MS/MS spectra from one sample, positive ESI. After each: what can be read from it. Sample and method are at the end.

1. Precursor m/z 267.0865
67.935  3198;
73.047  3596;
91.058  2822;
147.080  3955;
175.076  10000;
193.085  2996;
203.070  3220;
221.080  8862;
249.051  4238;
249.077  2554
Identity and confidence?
Likely formula C13H14O6 ([M+H]+, ion C13H15O6+). Elutes at 14.7 min.

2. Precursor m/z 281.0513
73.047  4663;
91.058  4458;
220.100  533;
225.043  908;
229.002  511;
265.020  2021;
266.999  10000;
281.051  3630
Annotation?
Likely siloxane background ion. Elutes at 14.7 min.

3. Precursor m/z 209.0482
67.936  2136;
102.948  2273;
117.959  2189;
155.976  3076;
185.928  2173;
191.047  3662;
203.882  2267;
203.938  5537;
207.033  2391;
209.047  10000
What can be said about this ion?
No confident match or formula. Elutes at 14.7 min.

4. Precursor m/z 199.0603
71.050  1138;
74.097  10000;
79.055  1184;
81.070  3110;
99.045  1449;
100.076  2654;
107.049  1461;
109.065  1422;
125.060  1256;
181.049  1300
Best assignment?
Composition C9H11O5+; not identified further. Elutes at 14.7 min.
Peaks:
  181.049 C9H9O4+ (H2O lost)
  125.060 C7H9O2+ (C2H2O3 lost)
  109.065 C7H9O+ (C2H2O4 lost)
  107.049 C7H7O+ (C2H4O4 lost)
  99.045 C5H7O2+
  81.070 C6H9+
  79.055 C6H7+
  71.050 C4H7O+

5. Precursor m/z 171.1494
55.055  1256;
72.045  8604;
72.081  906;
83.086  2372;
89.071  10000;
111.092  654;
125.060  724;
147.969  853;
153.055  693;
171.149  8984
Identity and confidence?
Likely formula C9H18N2O ([M+H]+, ion C9H19N2O+). Elutes at 14.7 min.
Candidates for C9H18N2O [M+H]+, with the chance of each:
  3-Cyclohexyl-1,1-dimethylurea, CN(C)C(=O)NC1CCCCC1 19%
  not listed 81%
Peaks:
  171.149 C9H19N2O+ (precursor)
  111.092 C6H11N2+ (C3H8O lost)
  89.071 C3H9N2O+ (C6H10 lost)
  83.086 C6H11+ (C3H8N2O lost)
  72.081 C4H10N+ (C5H9NO lost)
  72.045 C3H6NO+ (C6H13N lost)
  55.055 C4H7+

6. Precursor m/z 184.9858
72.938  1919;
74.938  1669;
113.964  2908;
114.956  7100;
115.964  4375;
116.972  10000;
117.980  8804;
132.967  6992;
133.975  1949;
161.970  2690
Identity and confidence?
Likely inorganic or metal-containing ion. Elutes at 14.7 min.

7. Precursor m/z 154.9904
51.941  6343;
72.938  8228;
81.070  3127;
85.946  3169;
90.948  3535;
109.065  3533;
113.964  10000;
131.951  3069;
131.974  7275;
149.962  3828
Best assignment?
Likely inorganic or metal-containing ion. Elutes at 14.7 min.

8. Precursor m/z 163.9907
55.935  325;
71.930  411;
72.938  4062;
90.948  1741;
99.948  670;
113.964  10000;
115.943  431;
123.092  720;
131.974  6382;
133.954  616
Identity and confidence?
Likely inorganic or metal-containing ion. Elutes at 14.8 min.

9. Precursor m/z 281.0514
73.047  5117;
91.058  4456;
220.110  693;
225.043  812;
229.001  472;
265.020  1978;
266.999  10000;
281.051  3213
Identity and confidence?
Likely siloxane background ion. Elutes at 14.8 min.

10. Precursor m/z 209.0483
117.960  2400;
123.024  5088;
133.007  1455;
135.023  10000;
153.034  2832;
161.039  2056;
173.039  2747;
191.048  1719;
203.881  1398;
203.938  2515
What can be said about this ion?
Reads as calcium adduct ion (CaC9H13O3+). Elutes at 14.8 min.

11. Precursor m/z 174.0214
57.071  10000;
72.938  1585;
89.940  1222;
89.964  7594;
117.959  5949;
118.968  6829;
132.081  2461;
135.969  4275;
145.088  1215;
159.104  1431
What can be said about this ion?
Likely inorganic or metal-containing ion. Elutes at 14.8 min.

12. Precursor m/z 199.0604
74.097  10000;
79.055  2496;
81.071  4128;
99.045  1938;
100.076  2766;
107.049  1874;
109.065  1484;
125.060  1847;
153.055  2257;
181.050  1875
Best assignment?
Composition C9H11O5+; not identified further. Elutes at 14.8 min.
Peaks:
  181.050 C9H9O4+ (H2O lost)
  153.055 C8H9O3+ (CH2O2 lost)
  125.060 C7H9O2+ (C2H2O3 lost)
  109.065 C7H9O+ (C2H2O4 lost)
  107.049 C7H7O+ (C2H4O4 lost)
  99.045 C5H7O2+
  81.071 C6H9+
  79.055 C6H7+

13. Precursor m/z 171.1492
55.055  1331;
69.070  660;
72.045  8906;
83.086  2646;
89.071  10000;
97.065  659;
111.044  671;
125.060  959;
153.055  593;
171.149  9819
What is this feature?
Likely formula C9H18N2O ([M+H]+, ion C9H19N2O+). Elutes at 14.8 min.
Candidates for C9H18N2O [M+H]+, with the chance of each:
  3-Cyclohexyl-1,1-dimethylurea, CN(C)C(=O)NC1CCCCC1 19%
  not listed 81%
Peaks:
  171.149 C9H19N2O+ (precursor)
  97.065 C6H9O+ (C3H10N2 lost)
  89.071 C3H9N2O+ (C6H10 lost)
  83.086 C6H11+ (C3H8N2O lost)
  72.045 C3H6NO+ (C6H13N lost)
  69.070 C5H9+
  55.055 C4H7+

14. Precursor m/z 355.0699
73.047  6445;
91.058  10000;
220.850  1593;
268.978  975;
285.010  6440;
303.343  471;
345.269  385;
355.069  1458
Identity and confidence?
Likely siloxane background ion. Elutes at 14.9 min.

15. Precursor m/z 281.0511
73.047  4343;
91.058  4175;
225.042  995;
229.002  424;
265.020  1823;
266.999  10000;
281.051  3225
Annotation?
Likely siloxane background ion. Elutes at 14.9 min.

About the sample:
Acquired on: Q Exactive
Run type: blank
Method: LC-MS/MS positive mode, Q Exactive
Dataset: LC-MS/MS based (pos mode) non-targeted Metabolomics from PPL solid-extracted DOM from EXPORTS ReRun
Tags: dom, EXPORTS, Marine Metabolomics
